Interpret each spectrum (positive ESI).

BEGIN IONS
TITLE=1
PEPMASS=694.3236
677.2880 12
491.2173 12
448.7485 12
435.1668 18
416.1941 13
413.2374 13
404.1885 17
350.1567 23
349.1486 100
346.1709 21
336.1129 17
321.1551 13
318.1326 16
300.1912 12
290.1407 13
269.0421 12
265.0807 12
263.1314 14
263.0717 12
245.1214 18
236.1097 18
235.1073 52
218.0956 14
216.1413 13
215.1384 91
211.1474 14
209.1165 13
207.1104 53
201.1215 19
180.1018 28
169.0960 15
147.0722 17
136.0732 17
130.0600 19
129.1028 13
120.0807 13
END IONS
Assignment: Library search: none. Formula: undetermined. By mass alone: 169.0960 C8H13N2O2+, 120.0807 C8H10N+. Elutes at 261 s.

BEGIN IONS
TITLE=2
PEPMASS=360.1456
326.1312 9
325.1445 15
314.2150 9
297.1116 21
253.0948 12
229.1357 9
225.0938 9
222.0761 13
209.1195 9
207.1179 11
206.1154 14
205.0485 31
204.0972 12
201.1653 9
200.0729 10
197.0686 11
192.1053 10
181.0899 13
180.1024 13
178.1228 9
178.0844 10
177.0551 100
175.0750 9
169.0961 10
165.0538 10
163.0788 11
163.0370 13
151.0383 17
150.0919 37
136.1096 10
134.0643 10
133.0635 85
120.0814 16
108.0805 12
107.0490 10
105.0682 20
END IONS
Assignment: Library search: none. Formula: undetermined. By mass alone: 169.0961 C8H13N2O2+, 108.0805 C7H10N+, 107.0490 C7H7O+. Elutes at 267 s.

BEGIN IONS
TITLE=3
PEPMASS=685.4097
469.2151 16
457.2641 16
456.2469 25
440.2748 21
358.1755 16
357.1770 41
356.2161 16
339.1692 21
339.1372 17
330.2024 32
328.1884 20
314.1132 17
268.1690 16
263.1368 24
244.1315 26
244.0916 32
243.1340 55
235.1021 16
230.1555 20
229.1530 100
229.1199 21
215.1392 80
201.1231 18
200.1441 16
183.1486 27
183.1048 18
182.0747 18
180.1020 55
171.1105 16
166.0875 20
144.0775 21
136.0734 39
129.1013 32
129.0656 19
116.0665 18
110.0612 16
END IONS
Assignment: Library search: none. Formula: undetermined. By mass alone: 129.1013 C6H13N2O+, 129.0656 C5H9N2O2+. Elutes at 270 s.

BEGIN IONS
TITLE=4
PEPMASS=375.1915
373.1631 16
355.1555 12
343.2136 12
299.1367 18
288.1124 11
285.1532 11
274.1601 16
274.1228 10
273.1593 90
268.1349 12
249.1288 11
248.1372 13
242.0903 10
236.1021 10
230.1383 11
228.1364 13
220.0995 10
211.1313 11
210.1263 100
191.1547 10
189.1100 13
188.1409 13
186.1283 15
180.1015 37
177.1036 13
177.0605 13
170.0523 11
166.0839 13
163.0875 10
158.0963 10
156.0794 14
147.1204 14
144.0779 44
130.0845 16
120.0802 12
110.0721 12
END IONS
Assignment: Best ion formula, uncertain: C20H27N2O5+. This scan alone may not settle the call. Elutes at 277 s.
Peaks:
  120.0802 = C8H10N+
  156.0794 = C11H10N+
  158.0963 = C11H12N+
  180.1015 = C10H14NO2+
  210.1263 = C15H16N+
  228.1364 = C15H18NO+
  230.1383 = C11H20NO4+
  273.1593 = C16H21N2O2+
  288.1124 = C20H16O2+•
  299.1367 = C17H19N2O3+

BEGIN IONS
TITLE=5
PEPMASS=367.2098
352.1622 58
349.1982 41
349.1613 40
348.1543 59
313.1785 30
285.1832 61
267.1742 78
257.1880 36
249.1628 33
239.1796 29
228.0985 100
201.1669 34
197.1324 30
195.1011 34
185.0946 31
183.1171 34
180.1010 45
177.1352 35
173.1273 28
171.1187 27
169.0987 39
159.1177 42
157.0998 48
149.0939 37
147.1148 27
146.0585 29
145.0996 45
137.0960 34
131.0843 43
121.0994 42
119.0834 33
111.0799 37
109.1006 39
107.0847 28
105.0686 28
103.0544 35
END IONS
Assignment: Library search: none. Formula: undetermined. Mass differences fit H2O to 349.1982. By mass alone: 173.1273 C8H17N2O2+, 111.0799 C7H11O+, 109.1006 C8H13+, 107.0847 C8H11+. Elutes at 283 s.

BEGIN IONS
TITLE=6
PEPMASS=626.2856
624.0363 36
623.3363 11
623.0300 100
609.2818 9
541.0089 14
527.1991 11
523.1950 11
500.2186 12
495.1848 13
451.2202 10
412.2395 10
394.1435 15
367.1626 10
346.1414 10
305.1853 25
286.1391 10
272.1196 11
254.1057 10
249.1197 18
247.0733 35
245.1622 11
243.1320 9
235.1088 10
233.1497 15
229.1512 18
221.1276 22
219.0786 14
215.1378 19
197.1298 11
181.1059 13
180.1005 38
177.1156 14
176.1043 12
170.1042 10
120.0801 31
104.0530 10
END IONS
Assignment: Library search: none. Formula: undetermined. By mass alone: 120.0801 C8H10N+. Possible markers: 120.0801 (phenylalanine immonium). Elutes at 290 s.

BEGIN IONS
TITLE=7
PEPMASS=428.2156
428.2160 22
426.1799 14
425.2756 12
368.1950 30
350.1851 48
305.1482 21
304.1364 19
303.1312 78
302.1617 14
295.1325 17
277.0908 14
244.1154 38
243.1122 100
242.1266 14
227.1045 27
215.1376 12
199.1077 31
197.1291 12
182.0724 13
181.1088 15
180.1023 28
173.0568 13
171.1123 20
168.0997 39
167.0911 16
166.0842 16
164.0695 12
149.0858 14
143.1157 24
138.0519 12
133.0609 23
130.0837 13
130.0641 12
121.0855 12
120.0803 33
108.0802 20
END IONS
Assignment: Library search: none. Formula: undetermined. By mass alone: 171.1123 C8H15N2O2+, 130.0641 C9H8N+, 120.0803 C8H10N+, 108.0802 C7H10N+. Possible markers: 120.0803 (phenylalanine immonium). Elutes at 291 s.

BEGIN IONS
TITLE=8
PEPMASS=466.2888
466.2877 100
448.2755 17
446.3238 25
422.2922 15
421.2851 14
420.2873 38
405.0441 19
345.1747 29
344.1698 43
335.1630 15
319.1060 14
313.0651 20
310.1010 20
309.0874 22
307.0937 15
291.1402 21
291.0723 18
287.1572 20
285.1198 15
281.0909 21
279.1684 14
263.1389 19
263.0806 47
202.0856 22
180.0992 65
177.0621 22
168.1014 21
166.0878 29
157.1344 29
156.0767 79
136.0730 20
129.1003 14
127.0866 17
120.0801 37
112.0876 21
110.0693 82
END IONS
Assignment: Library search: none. Formula: undetermined. By mass alone: 168.1014 C9H14NO2+, 120.0801 C8H10N+. Possible markers: 120.0801 (phenylalanine immonium). Elutes at 295 s.

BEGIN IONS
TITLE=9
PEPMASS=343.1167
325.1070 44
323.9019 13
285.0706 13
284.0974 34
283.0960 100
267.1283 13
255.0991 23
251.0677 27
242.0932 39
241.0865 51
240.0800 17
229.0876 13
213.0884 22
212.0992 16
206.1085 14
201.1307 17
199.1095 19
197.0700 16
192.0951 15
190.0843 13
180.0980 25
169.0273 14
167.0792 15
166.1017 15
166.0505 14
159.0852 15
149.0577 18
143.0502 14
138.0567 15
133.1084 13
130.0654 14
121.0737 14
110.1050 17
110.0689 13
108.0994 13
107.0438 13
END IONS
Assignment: Best ion formula, uncertain: C19H19O6+. Some main peaks are unassigned, so the spectrum may be mixed. Elutes at 296 s.

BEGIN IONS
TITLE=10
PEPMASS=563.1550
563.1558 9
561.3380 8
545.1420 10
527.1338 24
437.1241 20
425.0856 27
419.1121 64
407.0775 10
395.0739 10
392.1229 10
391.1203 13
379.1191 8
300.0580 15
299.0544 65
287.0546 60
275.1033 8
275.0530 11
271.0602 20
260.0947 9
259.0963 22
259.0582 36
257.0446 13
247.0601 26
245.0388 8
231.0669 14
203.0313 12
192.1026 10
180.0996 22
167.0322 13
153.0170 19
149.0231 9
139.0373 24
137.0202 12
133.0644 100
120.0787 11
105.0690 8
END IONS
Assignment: C30H27O11+; most likely C30H26O11 as [M+H]+. No structure assigned. Class: Flavonoids. Elutes at 304 s.
Peaks:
  105.0690 = C8H9+
  133.0644 = C9H9O+
  149.0231 = C8H5O3+
  153.0170 = C7H5O4+
  167.0322 = C8H7O4+
  259.0582 = C14H11O5+
  275.0530 = C14H11O6+
  287.0546 = C15H11O6+
  299.0544 = C16H11O6+
  395.0739 = C21H15O8+
  425.0856 = C22H17O9+
  545.1420 = C30H25O10+
  563.1558 = C30H27O11+ precursor

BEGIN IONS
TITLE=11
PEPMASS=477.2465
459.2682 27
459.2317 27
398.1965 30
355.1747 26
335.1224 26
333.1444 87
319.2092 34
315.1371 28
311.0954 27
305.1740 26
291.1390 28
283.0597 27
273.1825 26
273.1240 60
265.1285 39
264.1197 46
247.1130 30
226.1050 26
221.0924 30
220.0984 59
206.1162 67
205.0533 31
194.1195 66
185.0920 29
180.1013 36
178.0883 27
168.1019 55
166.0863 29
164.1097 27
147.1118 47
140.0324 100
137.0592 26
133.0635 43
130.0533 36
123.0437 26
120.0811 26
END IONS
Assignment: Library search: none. Formula: undetermined. By mass alone: 147.1118 C6H15N2O2+, 137.0592 C8H9O2+, 123.0437 C7H7O2+. Elutes at 306 s.

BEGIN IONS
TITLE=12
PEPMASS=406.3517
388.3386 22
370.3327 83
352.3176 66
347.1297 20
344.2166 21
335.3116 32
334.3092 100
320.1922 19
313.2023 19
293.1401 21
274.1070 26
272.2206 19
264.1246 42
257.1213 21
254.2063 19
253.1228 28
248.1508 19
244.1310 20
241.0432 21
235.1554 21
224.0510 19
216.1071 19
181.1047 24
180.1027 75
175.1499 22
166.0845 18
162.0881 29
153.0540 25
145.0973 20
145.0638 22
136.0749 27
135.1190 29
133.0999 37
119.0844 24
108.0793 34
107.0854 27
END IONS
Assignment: Best ion formula, uncertain: C22H48NO5+. Elutes at 313 s.

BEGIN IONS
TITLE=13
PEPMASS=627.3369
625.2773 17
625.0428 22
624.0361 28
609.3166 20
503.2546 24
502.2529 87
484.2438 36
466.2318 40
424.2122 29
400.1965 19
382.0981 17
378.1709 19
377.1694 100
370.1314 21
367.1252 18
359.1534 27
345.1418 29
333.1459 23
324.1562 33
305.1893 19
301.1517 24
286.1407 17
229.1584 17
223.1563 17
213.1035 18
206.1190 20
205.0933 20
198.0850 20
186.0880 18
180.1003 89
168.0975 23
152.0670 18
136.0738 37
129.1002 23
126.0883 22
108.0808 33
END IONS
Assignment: Best ion formula, uncertain: C33H47N4O8+. This scan alone may not settle the call. Elutes at 314 s.
Peaks:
  108.0808 = C7H10N+
  136.0738 = C6H8N4+•
  168.0975 = C4H14N3O4+
  180.1003 = C10H14NO2+
  223.1563 = C13H21NO2+•
  229.1584 = C16H21O+
  305.1893 = C22H25O+
  345.1418 = C18H21N2O5+
  359.1534 = C14H23N4O7+
  367.1252 = C17H21NO8+•
  377.1694 = C19H25N2O6+
  400.1965 = C22H28N2O5+•
  466.2318 = C26H32N3O5+
  484.2438 = C28H36O7+•
  502.2529 = C26H36N3O7+

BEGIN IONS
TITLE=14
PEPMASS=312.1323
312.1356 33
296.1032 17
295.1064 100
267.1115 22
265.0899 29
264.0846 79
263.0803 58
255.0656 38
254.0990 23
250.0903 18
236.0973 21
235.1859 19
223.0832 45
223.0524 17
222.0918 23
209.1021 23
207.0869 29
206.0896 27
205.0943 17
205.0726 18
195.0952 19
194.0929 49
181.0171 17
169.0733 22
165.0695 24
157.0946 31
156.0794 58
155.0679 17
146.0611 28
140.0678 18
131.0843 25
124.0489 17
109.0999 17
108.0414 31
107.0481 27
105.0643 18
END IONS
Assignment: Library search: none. Formula: undetermined. By mass alone: 165.0695 C13H9+. Elutes at 314 s.

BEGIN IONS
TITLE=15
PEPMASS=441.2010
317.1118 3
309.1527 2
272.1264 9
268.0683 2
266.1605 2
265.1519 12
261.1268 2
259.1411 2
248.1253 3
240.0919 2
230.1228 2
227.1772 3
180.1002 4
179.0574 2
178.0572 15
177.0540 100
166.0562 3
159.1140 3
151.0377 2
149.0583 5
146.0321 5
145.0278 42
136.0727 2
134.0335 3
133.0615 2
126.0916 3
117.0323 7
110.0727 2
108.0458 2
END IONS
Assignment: [M+H]+ of C24H28N2O6, probably Diferuloyl putrescine, COc1cc(C=CC(=O)NCCCCNC(=O)C=Cc2ccc(O)c(OC)c2)ccc1O. Elutes at 315 s.
Possible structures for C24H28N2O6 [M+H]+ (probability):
  Diferuloyl putrescine, COc1cc(C=CC(=O)NCCCCNC(=O)C=Cc2ccc(O)c(OC)c2)ccc1O, p=0.81
  something else, p=0.19
Peaks:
  117.0323 = C8H5O+
  145.0278 = C9H5O2+
  149.0583 = C9H9O2+ (piece *C=Cc1ccc(O)c(OC)c1)
  177.0540 = C10H9O3+ feruloyl acylium
  180.1002 = C10H14NO2+
  272.1264 = C16H18NO3+

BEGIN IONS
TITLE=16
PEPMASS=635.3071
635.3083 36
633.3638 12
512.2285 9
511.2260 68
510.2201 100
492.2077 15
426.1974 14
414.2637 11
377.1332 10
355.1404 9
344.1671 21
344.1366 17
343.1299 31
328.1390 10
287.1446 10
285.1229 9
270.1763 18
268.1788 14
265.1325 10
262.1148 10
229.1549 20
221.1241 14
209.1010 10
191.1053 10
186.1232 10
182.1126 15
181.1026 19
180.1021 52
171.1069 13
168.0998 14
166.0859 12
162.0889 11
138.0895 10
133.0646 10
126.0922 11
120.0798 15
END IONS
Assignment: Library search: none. Formula: undetermined. By mass alone: 166.0859 C9H12NO2+, 120.0798 C8H10N+. Possible markers: 120.0798 (phenylalanine immonium). Elutes at 318 s.

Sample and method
Organisms in the study include: Homo sapiens, Rattus norvegicus
Instrument: maXis
Preparation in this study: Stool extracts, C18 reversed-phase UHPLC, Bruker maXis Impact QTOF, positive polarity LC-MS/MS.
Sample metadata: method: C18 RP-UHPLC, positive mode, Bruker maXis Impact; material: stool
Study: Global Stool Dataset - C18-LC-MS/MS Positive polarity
